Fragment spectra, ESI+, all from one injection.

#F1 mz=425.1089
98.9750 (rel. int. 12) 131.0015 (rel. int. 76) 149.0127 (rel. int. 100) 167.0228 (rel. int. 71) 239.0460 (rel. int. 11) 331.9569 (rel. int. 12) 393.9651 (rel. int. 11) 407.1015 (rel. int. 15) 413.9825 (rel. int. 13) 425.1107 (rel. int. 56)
Formula candidates: C16H23N2NaO8P+ (64% of fragment height). The first would be C16H23N2O8P as [M+Na]+. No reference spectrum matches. Elutes at 102 s.

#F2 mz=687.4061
116.0706 (rel. int. 19)[C5H10NO2+] 136.0751 (rel. int. 27)[C8H10NO+] 169.1329 (rel. int. 89)[C9H17N2O+] 197.1286 (rel. int. 100)[C10H17N2O2+] 211.1433 (rel. int. 24)[C11H19N2O2+] 235.1438 (rel. int. 52)[C13H19N2O2+] 263.1391 (rel. int. 61)[C14H19N2O3+] 310.2116 (rel. int. 21)[C16H28N3O3+] 312.1914 (rel. int. 83)[C15H26N3O4+] 425.2754 (rel. int. 20)[C21H37N4O5+]
Ion C35H55N6O8+, likely [M+H]+ of C35H54N6O8; structure open. Class: Polypeptides. Elutes at 229 s.
Structure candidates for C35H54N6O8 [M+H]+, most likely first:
CC(C)CC(NC(=O)C(NC(=O)C(N)Cc1ccc(O)cc1)C(C)C)C(=O)N1CCCC1C(=O)NC(C(=O)N1CCCC1C(=O)O)C(C)C (in silico): 8%
CCC(C)C(NC(=O)C(NC(=O)C(N)Cc1ccc(O)cc1)C(C)C)C(=O)N1CCCC1C(=O)NC(C(=O)N1CCCC1C(=O)O)C(C)C (in silico): 3%
something else: 89%

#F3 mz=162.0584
73.0111 (rel. int. 53)[C3H5S+ loss of C3H7NO2] 74.0245 (rel. int. 10)[C2H4NO2+ loss of C4H8S] 90.0367 (rel. int. 11)[C3H8NS+ loss of C3H4O2] 100.0208 (rel. int. 23)[C4H6NS+ loss of C2H6O2] 102.0564 (rel. int. 20) 116.0529 (rel. int. 25)[C5H10NS+ loss of CH2O2] 128.0162 (rel. int. 72)[C5H6NOS+ loss of CH6O] 129.0232 (rel. int. 100) 160.0418 (rel. int. 17) 162.0609 (rel. int. 10)
Ion C6H12NO2S+, likely [M+H]+ of C6H11NO2S; structure open. A better scan would help confirm this. Elutes at 21 s.

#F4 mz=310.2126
110.0708 (rel. int. 100)[C5H8N3+] 111.0729 (rel. int. 6) 131.0009 (rel. int. 4) 149.0117 (rel. int. 10) 156.0768 (rel. int. 62)[C6H10N3O2+] 157.0790 (rel. int. 4) 167.0226 (rel. int. 6)
Tentatively C10:0 N-Acyl Histidine, CCCCCCCCCC(=O)NC(Cc1cnc[nH]1)C(=O)O (C16H27N3O3, [M+H]+). Class: Carboxylic acids and derivatives. Elutes at 259 s.
Structure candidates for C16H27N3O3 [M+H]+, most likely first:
C10:0 N-Acyl Histidine, CCCCCCCCCC(=O)NC(Cc1cnc[nH]1)C(=O)O: 60%
something else: 40%

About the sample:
Source given for the study: food metagenome
Acquired on: maXis
Preparation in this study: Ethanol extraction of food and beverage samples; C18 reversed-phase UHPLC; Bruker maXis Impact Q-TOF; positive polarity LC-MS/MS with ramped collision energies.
This injection: material: food and beverage; method: C18 RP-UHPLC, Bruker maXis Impact Q-TOF, positive mode LC-MS/MS; extract: ethanol
Study: Global Foodomics dataset 3500
Tags: food
